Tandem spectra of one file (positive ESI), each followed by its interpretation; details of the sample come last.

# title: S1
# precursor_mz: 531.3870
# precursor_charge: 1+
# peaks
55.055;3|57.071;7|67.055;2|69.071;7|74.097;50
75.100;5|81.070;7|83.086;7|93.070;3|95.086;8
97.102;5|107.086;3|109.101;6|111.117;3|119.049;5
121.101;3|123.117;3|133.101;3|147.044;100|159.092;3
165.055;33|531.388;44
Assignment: Likely formula C27H56O8 ([M+Na]+, ion C27H56NaO8+). Class: Organooxygen compounds. Another ion of the same compound would help confirm this. Retention time: 9.9 min.

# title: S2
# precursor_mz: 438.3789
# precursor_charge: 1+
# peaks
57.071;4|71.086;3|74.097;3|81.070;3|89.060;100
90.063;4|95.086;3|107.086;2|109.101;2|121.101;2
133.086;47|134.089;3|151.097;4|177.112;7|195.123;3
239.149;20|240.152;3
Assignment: Likely formula C23H48O6 ([M+NH4]+, ion C23H52NO6+). Retention time: 9.9 min.
Possible structures for C23H48O6 [M+NH4]+ (probability): 2-[2-[2-[2-(2-tridecoxyethoxy)ethoxy]ethoxy]ethoxy]ethanol, CCCCCCCCCCCCCOCCOCCOCCOCCOCCO: 13%; CCCCCCCCCCCC(C)OCCOCCOCCOCCOCCO (in silico): 8%; CCCCCCCC(CCCCC)OCCOCCOCCOCCOCCO: 3%; none of these: 76%

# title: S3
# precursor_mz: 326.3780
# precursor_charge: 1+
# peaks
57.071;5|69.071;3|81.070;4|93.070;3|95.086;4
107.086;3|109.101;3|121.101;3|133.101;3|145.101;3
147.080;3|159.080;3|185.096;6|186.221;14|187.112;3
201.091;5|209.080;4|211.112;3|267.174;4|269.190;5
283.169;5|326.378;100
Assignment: Main product ions: 186.221 C12H28N+, 69.071 C5H9+, 57.071 C4H9+. Ion formula probably C22H48N+. Retention time: 9.9 min.

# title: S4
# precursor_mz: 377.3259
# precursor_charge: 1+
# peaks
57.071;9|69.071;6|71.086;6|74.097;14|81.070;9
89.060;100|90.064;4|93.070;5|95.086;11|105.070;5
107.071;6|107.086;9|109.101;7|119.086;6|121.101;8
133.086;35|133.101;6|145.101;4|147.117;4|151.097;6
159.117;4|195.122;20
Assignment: [M+H]+ of C21H44O5; a weak lead is 2-[2-[2-(2-tridecoxyethoxy)ethoxy]ethoxy]ethanol, CCCCCCCCCCCCCOCCOCCOCCOCCO or something close to it. Retention time: 9.9 min.
Possible structures for C21H44O5 [M+H]+ (probability): 2-[2-[2-(2-tridecoxyethoxy)ethoxy]ethoxy]ethanol, CCCCCCCCCCCCCOCCOCCOCCOCCO: 56%; none of these: 44%

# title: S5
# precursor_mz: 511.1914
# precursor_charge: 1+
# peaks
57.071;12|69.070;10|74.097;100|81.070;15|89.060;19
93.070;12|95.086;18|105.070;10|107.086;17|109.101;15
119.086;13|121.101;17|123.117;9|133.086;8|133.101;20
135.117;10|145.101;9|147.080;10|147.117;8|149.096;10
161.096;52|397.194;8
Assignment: Low-mass fragments fit 161.096 C11H13O+, 109.101 C8H13+, 107.086 C8H11+, 95.086 C7H11+, 89.060 C4H9O2+. Often a marker: 89.060 (polyethylene glycol unit); isomers are possible. Formula: undetermined. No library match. Retention time: 9.9 min.

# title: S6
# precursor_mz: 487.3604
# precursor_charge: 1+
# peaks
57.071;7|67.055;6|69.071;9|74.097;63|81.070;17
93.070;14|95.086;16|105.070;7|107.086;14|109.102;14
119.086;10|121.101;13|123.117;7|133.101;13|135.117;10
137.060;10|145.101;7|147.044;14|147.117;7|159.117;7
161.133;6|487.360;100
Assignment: Likely formula C25H52O7 ([M+Na]+, ion C25H52NaO7+). Another ion of the same compound would help confirm this. Retention time: 9.9 min.

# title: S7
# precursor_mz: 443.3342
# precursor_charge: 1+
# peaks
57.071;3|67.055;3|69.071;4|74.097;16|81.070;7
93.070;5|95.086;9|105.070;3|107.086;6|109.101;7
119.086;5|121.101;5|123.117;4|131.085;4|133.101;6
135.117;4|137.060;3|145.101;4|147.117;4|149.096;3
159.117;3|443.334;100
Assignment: Likely formula C23H48O6 ([M+Na]+, ion C23H48NaO6+). Another ion of the same compound would help confirm this. Retention time: 10.0 min.

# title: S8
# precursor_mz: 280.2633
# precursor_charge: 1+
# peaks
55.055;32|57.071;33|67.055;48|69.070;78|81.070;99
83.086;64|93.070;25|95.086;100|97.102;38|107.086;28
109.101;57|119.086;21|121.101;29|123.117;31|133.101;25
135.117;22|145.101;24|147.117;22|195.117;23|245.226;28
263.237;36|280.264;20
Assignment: Precursor loses NH3 to 263.237, H2O + NH3 to 245.226. Assigned ions: 95.086 C7H11+, 83.086 C6H11+, 81.070 C6H9+, 69.070 C5H9+. Tentatively the lipid FA 18:2 amide (C18H33NO, [M+H]+). Retention time: 10.0 min.

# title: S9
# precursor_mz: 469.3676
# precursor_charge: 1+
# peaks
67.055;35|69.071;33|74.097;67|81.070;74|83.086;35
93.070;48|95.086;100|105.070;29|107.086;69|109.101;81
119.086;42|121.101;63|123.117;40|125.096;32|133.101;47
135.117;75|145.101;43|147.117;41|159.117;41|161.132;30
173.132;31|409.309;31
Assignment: Likely formula C31H48O3 ([M+H]+, ion C31H49O3+). Retention time: 10.0 min.

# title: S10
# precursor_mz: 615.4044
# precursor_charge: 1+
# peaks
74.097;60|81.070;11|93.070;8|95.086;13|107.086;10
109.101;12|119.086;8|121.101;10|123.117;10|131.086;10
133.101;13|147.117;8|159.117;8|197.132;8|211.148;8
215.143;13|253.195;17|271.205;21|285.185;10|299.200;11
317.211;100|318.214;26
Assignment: Ion formula probably C40H55O5+. Another ion of the same compound would help confirm this. Retention time: 10.0 min.

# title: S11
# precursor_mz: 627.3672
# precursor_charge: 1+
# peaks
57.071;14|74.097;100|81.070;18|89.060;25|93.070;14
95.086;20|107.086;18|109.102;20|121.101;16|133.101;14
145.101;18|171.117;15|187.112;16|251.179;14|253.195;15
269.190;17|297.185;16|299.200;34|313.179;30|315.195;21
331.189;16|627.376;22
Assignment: Low-mass fragments fit 109.102 C8H13+, 107.086 C8H11+, 95.086 C7H11+, 93.070 C7H9+, 89.060 C4H9O2+. Often a marker: 89.060 (polyethylene glycol unit); isomers are possible. Formula: undetermined. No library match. Retention time: 10.0 min.

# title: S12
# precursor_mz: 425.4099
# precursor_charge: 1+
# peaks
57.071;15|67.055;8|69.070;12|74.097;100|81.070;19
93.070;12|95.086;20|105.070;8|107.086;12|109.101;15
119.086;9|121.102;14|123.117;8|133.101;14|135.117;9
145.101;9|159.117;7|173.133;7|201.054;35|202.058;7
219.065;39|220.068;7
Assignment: Low-mass fragments fit 109.101 C8H13+, 107.086 C8H11+, 95.086 C7H11+, 93.070 C7H9+, 81.070 C6H9+. Formula: undetermined. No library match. Retention time: 10.0 min.

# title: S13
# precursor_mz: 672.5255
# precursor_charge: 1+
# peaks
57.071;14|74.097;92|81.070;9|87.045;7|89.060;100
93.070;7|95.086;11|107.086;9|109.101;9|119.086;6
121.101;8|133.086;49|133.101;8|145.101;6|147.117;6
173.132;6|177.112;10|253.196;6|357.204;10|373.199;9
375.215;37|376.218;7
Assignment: The ion is C34H74NO11+. This scan alone may not settle the call. Retention time: 10.0 min.

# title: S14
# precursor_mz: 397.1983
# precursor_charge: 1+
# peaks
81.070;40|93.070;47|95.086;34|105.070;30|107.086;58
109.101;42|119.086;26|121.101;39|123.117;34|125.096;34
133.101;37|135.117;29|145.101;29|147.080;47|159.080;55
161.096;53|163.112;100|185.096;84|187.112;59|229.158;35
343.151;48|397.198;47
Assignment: Fragments: 187.112 C13H15O+, 185.096 C13H13O+, 163.112 C11H15O+, 161.096 C11H13O+, 159.080 C11H11O+, 107.086 C8H11+. Likely formula C22H30O5 ([M+Na]+, ion C22H30NaO5+). Retention time: 10.0 min.

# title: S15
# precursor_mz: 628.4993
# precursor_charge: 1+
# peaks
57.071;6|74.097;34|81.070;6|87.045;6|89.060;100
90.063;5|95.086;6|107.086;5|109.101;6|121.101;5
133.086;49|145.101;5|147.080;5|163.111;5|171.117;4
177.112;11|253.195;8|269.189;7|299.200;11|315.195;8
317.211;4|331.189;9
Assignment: Ion formula probably C32H70NO10+. Retention time: 10.0 min.

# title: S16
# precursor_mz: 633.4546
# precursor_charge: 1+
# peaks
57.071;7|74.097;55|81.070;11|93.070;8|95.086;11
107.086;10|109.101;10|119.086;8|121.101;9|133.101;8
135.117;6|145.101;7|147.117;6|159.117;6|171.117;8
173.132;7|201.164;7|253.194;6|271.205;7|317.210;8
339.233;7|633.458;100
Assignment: Likely formula C32H66O10 ([M+Na]+, ion C32H66NaO10+). Another ion of the same compound would help confirm this. Retention time: 10.0 min.

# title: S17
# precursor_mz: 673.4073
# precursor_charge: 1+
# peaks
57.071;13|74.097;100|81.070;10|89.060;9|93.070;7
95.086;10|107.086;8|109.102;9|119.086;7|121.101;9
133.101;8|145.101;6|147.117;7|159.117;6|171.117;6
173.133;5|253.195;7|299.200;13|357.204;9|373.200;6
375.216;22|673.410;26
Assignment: Ion formula probably C40H58NaO7+. Another ion of the same compound would help confirm this. Some main peaks are unassigned, so the spectrum may be mixed. Retention time: 10.0 min.

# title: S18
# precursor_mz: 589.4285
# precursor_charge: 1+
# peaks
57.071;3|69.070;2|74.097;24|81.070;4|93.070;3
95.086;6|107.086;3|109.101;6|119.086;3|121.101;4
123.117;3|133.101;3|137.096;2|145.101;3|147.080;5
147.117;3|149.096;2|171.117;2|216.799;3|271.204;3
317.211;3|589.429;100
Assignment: The ion is C30H62NaO9+. Class: Organooxygen compounds. Another ion of the same compound would help confirm this. Retention time: 10.1 min.

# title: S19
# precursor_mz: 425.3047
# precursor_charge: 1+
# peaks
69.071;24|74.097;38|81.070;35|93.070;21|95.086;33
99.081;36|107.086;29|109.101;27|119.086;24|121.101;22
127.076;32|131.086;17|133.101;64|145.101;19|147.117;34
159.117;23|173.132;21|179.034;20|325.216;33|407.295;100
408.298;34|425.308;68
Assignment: Precursor loses H2O to 407.295. Low-mass fragments fit 127.076 C7H11O2+, 107.086 C8H11+, 99.081 C6H11O+, 95.086 C7H11+, 81.070 C6H9+. Formula: undetermined. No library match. Retention time: 10.1 min.

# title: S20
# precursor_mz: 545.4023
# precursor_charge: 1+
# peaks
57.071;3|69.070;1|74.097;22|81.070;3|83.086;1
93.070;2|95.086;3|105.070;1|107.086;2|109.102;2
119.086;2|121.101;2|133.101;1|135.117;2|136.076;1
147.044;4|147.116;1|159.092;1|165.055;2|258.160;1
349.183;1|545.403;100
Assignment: Ion formula probably C33H54NO5+. The selected precursor is its M+1 isotope peak. Retention time: 10.1 min.

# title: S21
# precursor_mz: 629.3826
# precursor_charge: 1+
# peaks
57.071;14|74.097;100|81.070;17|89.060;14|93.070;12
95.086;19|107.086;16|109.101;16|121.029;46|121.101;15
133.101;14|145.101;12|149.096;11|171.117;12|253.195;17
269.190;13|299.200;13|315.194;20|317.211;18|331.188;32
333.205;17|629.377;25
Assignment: Ion formula probably C40H53O6+. Another ion of the same compound would help confirm this. Retention time: 10.1 min.

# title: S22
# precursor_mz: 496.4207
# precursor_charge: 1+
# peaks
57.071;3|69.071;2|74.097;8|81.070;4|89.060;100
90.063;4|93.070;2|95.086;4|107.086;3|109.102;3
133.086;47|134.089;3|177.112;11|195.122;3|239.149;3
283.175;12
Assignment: Main product ions: 283.175 C12H27O7+, 95.086 C7H11+. Likely formula C26H54O7 ([M+NH4]+, ion C26H58NO7+). Retention time: 10.1 min.
Possible structures for C26H54O7 [M+NH4]+ (probability): 3,6,9,12,15,18-Hexaoxadotriacontan-1-ol, CCCCCCCCCCCCCCOCCOCCOCCOCCOCCOCCO: 30%; CCCCCCCCCCCCC(C)OCCOCCOCCOCCOCCOCCO (in silico): 7%; none of these: 63%

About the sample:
Source given for the study: environmental samples
Mass spectrometer: Q Exactive HF
Preparation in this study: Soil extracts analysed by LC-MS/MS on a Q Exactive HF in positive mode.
Method: positive mode LC-MS/MS, Q Exactive HF
Setting: forest
Material: forest soil
Dataset: Tuebingen Forest Soil Meta-Metabolome
